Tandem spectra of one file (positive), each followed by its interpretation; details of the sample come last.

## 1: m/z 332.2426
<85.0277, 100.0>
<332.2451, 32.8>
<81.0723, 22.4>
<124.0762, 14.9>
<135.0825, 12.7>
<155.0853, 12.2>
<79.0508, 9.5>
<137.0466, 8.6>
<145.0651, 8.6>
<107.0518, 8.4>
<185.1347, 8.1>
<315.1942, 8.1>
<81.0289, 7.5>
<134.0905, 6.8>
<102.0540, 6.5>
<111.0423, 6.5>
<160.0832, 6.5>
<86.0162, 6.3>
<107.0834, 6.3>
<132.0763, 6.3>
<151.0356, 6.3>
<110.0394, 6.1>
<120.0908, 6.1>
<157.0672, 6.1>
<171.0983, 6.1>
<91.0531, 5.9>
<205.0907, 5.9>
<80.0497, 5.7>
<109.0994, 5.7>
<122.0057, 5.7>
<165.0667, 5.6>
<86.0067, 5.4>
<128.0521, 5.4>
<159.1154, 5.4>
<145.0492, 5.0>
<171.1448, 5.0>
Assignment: Ion formula probably C17H34NO5+. Eluted at 2.6 min.
Peaks: m/z 80.0497 C5H6N+ | m/z 85.0277 C4H5O2+ | m/z 102.0540 C4H8NO2+ | m/z 124.0762 C7H10NO+ | m/z 145.0492 C6H9O4+ loss of C11H25NO | m/z 145.0651 C10H9O+ loss of C7H25NO4 | m/z 155.0853 C12H11+ loss of C5H23NO5 | m/z 332.2451 C17H34NO5+ (precursor)

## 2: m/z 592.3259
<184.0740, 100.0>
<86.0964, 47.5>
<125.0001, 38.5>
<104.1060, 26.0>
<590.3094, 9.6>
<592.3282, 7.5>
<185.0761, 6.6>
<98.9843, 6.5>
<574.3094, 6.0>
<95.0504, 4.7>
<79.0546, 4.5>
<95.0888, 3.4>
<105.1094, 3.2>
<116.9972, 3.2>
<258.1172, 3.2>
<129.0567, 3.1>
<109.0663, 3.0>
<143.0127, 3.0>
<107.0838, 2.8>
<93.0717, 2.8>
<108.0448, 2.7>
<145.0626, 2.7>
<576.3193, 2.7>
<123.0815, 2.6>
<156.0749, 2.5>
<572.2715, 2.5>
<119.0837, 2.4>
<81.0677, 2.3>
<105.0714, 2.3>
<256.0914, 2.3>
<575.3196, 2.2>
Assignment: Tentatively 2-(prostaglandin H2)-glycero-3-phosphocholine, CCCCCC(O)C=CC1C2CC(OO2)C1CC=CCCCC(=O)OC(CO)COP(=O)([O-])OCC[N+](C)(C)C or a related isomer (C28H50NO10P, [M+H]+). Eluted at 2.6 min.
Candidates for C28H50NO10P [M+H]+, with the chance of each: 2-(prostaglandin H2)-glycero-3-phosphocholine, CCCCCC(O)C=CC1C2CC(OO2)C1CC=CCCCC(=O)OC(CO)COP(=O)([O-])OCC[N+](C)(C)C (0.16) | 2-(prostaglandin E2)-glycero-3-phosphocholine, CCCCCC(O)C=CC1C(O)CC(=O)C1CC=CCCCC(=O)OC(CO)COP(=O)([O-])OCC[N+](C)(C)C (0.12) | other (0.72)
Peaks: m/z 79.0546 C6H7+ | m/z 86.0964 C5H12N+ | m/z 98.9843 H4O4P+ | m/z 104.1060 C5H14NO+ | m/z 125.0001 C2H6O4P+ | m/z 184.0740 C5H15NO4P+ | m/z 592.3282 C28H51NO10P+ (precursor)

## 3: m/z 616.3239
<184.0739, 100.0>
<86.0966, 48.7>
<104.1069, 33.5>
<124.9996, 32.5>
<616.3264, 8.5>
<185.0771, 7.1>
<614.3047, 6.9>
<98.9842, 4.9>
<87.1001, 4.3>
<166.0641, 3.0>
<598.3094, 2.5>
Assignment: A weak lead: LPC 22:6;O3, C30H50NO10P, [M+H]+. Eluted at 2.7 min.
Peaks: m/z 86.0966 C5H12N+ | m/z 98.9842 H4O4P+ | m/z 104.1069 C5H14NO+ | m/z 124.9996 C2H6O4P+ | m/z 184.0739 C5H15NO4P+ | m/z 616.3264 C30H51NO10P+ (precursor)

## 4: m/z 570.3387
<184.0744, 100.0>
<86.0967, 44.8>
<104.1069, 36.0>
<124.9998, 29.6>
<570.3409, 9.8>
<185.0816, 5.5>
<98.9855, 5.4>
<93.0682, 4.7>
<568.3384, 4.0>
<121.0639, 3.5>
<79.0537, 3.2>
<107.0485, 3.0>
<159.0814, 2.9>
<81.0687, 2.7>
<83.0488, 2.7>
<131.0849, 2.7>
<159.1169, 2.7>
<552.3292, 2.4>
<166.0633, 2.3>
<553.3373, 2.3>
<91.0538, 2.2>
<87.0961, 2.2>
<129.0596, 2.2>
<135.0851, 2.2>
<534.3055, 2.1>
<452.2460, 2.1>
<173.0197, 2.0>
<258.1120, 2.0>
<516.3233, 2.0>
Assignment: Fragments with one fitting formula: 104.1069 C5H14NO+, 86.0967 C5H12N+. Eluted at 2.7 min.

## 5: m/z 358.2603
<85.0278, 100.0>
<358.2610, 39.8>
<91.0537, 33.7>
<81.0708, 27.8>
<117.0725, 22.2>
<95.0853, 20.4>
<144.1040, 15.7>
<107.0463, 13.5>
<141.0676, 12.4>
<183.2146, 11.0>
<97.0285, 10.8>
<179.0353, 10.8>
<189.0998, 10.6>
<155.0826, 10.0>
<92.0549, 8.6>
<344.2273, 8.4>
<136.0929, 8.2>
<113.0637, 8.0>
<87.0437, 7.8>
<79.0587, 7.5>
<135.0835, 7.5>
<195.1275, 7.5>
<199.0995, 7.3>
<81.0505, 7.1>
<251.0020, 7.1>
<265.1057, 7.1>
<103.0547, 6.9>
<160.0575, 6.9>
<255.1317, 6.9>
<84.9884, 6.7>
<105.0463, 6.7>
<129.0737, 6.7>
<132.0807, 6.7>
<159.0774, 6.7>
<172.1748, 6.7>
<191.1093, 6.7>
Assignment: A weak lead: CAR 12:1;O, C19H35NO5, [M+H]+. A better scan would help confirm this. Eluted at 2.7 min.
Peaks: m/z 81.0708 C6H9+ | m/z 85.0278 C4H5O2+ | m/z 87.0437 C4H7O2+ | m/z 91.0537 C7H7+ | m/z 95.0853 C7H11+ | m/z 97.0285 C5H5O2+ | m/z 103.0547 C8H7+ | m/z 132.0807 C9H10N+ | m/z 358.2610 C19H36NO5+ (precursor)

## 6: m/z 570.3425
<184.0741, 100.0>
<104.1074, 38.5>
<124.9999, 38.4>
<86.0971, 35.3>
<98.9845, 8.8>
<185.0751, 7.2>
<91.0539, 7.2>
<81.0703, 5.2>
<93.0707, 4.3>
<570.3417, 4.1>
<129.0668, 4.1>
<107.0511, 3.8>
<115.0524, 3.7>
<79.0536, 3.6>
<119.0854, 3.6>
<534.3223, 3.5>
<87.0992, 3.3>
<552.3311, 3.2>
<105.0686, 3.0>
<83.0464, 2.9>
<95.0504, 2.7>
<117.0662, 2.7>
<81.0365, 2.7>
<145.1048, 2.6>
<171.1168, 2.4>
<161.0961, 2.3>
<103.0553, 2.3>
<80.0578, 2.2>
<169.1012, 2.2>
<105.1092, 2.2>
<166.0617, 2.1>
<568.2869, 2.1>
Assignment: Fragments with one fitting formula: 104.1074 C5H14NO+, 91.0539 C7H7+, 86.0971 C5H12N+, 81.0703 C6H9+. Eluted at 2.7 min.

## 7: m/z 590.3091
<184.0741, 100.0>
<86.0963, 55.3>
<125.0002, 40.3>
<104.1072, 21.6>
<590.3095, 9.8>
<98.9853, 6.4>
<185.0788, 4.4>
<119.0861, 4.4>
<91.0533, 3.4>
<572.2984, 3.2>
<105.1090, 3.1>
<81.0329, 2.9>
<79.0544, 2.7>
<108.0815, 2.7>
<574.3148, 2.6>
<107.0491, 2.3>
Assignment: Ion formula probably C28H49NO10P+. Eluted at 2.7 min.
Peaks: m/z 86.0963 C5H12N+ | m/z 104.1072 C5H14NO+ | m/z 119.0861 C9H11+ | m/z 125.0002 C2H6O4P+ | m/z 184.0741 C5H15NO4P+ | m/z 590.3095 C28H49NO10P+ (precursor)

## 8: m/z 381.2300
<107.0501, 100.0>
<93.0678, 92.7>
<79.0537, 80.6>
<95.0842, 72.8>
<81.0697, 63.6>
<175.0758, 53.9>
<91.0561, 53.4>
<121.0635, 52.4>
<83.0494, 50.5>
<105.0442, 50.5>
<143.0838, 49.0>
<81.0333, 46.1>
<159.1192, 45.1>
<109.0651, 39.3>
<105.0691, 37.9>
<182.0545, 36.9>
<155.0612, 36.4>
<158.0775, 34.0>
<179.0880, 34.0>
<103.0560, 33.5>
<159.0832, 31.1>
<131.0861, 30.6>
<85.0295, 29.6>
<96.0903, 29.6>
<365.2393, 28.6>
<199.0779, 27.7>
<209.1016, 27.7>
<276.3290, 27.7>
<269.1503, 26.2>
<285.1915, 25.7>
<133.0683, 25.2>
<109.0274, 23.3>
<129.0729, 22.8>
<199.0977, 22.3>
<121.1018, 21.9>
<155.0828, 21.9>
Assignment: Fragments with one fitting formula: 131.0861 C10H11+, 121.1018 C9H13+, 109.0651 C7H9O+, 107.0501 C7H7O+, 105.0691 C8H9+, 105.0442 C6H5N2+, 83.0494 C5H7O+, 81.0697 C6H9+, 79.0537 C6H7+. Eluted at 2.7 min.

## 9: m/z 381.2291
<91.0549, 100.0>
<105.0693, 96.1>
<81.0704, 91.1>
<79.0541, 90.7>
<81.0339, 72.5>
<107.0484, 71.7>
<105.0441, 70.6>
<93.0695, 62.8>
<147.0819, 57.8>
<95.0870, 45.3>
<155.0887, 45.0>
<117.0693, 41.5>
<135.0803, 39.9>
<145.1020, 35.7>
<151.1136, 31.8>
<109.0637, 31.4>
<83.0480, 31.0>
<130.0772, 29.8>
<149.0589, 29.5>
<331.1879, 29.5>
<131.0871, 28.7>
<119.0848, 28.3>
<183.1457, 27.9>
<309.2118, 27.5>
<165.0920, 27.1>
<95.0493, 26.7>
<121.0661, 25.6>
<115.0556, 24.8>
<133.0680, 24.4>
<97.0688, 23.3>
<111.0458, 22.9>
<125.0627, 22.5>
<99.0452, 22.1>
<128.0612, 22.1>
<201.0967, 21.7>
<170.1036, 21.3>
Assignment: The ion is C21H33O6+. Eluted at 2.7 min.

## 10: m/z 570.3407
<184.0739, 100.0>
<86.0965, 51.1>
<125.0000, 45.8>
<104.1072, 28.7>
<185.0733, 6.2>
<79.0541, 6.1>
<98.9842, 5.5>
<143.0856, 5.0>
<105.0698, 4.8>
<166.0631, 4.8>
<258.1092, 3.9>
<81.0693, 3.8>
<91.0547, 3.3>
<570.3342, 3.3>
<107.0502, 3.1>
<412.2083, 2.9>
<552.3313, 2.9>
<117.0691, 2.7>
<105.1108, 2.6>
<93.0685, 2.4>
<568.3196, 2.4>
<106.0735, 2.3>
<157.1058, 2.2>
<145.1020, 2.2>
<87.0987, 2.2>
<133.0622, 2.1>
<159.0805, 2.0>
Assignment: Tentative formulas, best first: C26H53NO10P+ (92% of fragment height). If right, neutral C26H52NO10P, [M+H]+. Assuming C26H53NO10P+: fragments: 184.0739 C5H15NO4P+, 166.0631 C5H13NO3P+, 143.0856 C11H11+, 125.0000 C2H6O4P+, 105.0698 C8H9+, 104.1072 C5H14NO+, 98.9842 H4O4P+, 86.0965 C5H12N+, 79.0541 C6H7+. Eluted at 2.8 min.

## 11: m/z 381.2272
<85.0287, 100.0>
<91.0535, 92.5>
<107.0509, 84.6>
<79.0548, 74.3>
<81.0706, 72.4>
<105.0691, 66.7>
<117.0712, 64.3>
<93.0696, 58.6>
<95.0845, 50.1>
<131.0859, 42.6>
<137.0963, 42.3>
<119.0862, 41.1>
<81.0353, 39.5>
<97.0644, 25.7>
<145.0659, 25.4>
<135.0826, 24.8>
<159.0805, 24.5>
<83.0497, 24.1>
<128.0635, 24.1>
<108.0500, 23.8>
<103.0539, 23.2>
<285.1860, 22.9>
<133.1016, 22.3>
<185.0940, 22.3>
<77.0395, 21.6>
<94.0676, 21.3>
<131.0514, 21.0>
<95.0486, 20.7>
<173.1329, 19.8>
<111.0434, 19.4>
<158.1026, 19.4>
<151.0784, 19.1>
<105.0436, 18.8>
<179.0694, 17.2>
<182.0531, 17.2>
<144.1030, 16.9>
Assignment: Ion formula probably C21H33O6+. Eluted at 2.8 min.
Peaks: m/z 77.0395 C6H5+ | m/z 79.0548 C6H7+ | m/z 81.0706 C6H9+ | m/z 83.0497 C5H7O+ | m/z 85.0287 C4H5O2+ | m/z 91.0535 C7H7+ | m/z 93.0696 C7H9+ | m/z 95.0486 C6H7O+ | m/z 95.0845 C7H11+ | m/z 97.0644 C6H9O+ | m/z 103.0539 C8H7+ | m/z 105.0691 C8H9+ | m/z 111.0434 C6H7O2+ | m/z 119.0862 C9H11+ | m/z 131.0859 C10H11+ | m/z 133.1016 C10H13+ | m/z 137.0963 C9H13O+ | m/z 159.0805 C11H11O+ | m/z 173.1329 C13H17+ | m/z 179.0694 C10H11O3+ | m/z 285.1860 C19H25O2+ loss of C2H8O4

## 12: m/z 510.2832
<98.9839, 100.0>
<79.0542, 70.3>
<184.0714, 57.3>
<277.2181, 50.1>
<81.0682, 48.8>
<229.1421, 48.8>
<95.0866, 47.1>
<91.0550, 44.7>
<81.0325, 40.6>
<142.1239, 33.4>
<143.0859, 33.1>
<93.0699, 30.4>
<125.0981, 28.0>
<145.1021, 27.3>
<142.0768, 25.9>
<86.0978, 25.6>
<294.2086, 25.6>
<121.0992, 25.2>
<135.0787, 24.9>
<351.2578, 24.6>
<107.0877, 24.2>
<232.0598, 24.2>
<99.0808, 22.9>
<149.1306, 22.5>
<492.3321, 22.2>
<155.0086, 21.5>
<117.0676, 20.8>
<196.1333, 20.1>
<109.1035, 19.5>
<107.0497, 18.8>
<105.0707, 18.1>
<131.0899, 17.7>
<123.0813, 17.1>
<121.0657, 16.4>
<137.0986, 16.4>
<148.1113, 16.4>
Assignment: Fragments with one fitting formula: 148.1113 C10H14N+, 145.1021 C11H13+, 143.0859 C11H11+, 123.0813 C8H11O+, 121.0657 C8H9O+, 107.0497 C7H7O+, 105.0707 C8H9+, 99.0808 C6H11O+, 93.0699 C7H9+, 91.0550 C7H7+, 79.0542 C6H7+. Eluted at 2.8 min.

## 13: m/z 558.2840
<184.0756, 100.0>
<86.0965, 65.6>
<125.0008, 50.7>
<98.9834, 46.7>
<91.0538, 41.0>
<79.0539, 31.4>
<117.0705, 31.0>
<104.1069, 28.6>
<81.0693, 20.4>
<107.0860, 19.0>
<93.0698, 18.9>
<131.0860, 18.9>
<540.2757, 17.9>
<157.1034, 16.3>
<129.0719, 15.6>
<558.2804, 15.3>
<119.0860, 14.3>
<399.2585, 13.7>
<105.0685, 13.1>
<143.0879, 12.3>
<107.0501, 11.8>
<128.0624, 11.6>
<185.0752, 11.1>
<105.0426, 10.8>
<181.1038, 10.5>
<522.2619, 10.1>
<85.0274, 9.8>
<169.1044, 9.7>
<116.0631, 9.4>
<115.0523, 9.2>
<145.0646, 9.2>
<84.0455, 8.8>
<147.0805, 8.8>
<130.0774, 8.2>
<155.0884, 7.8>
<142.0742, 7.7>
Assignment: Neutral losses: H2O to 540.2757, 2 H2O to 522.2619. Fragments with one fitting formula: 131.0860 C10H11+, 119.0860 C9H11+, 117.0705 C9H9+, 107.0860 C8H11+, 107.0501 C7H7O+, 104.1069 C5H14NO+, 93.0698 C7H9+, 91.0538 C7H7+, 86.0965 C5H12N+, 81.0693 C6H9+, 79.0539 C6H7+. Eluted at 2.8 min.

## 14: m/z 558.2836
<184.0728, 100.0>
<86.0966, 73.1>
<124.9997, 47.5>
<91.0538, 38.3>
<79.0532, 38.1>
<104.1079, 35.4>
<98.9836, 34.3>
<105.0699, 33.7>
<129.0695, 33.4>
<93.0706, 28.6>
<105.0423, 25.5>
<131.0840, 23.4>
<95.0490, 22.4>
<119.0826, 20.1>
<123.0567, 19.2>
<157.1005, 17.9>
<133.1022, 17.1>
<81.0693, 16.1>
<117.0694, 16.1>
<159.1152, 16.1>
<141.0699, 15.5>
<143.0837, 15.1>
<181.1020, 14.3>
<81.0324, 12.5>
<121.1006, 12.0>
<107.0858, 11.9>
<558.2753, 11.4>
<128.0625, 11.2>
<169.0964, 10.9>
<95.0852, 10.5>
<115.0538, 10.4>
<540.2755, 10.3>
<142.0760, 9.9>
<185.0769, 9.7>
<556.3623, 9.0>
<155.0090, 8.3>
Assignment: Neutral losses: H2O to 540.2755. Fragments with one fitting formula: 157.1005 C12H13+, 141.0699 C11H9+, 129.0695 C10H9+, 121.1006 C9H13+, 117.0694 C9H9+, 115.0538 C9H7+, 107.0858 C8H11+, 105.0699 C8H9+, 104.1079 C5H14NO+, 95.0852 C7H11+, 93.0706 C7H9+, 91.0538 C7H7+, 86.0966 C5H12N+, 81.0693 C6H9+. Eluted at 2.8 min.

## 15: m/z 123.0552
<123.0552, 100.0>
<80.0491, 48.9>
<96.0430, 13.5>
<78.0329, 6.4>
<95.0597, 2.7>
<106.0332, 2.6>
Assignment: [M+H]+ of C6H6N2O, probably Nicotinamide, NC(=O)c1cccnc1. Eluted at 2.9 min.
Candidates for C6H6N2O [M+H]+, with the chance of each: Nicotinamide, NC(=O)c1cccnc1 (0.90) | other (0.10)
Peaks: m/z 78.0329 C5H4N+ loss of CH3NO | m/z 80.0491 C5H6N+ loss of HNCO | m/z 95.0597 C5H7N2+ loss of CO | m/z 123.0552 C6H7N2O+ (precursor)

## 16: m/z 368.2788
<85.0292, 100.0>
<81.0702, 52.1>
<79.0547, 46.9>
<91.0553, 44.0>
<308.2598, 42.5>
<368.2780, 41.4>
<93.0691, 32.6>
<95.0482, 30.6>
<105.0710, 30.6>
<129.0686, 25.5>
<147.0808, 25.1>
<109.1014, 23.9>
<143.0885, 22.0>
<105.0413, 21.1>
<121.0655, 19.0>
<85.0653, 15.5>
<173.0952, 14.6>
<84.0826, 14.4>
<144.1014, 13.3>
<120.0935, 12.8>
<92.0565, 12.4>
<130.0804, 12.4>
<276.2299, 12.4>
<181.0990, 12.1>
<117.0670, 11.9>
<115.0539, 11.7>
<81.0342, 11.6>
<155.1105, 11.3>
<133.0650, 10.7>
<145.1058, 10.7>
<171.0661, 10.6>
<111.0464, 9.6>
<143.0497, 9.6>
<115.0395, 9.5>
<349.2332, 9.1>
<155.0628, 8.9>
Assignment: Ion formula probably C21H38NO4+. Eluted at 2.9 min.
Peaks: m/z 79.0547 C6H7+ | m/z 81.0342 C5H5O+ | m/z 81.0702 C6H9+ | m/z 85.0292 C4H5O2+ | m/z 85.0653 C5H9O+ | m/z 93.0691 C7H9+ | m/z 95.0482 C6H7O+ | m/z 109.1014 C8H13+ | m/z 115.0395 C5H7O3+ | m/z 115.0539 C9H7+ | m/z 120.0935 C9H12+• | m/z 121.0655 C8H9O+ | m/z 133.0650 C9H9O+ | m/z 143.0497 C10H7O+ | m/z 144.1014 C7H14NO2+ | m/z 147.0808 C10H11O+ | m/z 171.0661 C8H11O4+ loss of C13H27N | m/z 173.0952 C12H13O+ loss of C9H25NO3 | m/z 308.2598 C19H34NO2+ loss of C2H4O2 | m/z 368.2780 C21H38NO4+ (precursor)

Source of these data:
Sample origin: Mus musculus
Instrument: maXis
Preparation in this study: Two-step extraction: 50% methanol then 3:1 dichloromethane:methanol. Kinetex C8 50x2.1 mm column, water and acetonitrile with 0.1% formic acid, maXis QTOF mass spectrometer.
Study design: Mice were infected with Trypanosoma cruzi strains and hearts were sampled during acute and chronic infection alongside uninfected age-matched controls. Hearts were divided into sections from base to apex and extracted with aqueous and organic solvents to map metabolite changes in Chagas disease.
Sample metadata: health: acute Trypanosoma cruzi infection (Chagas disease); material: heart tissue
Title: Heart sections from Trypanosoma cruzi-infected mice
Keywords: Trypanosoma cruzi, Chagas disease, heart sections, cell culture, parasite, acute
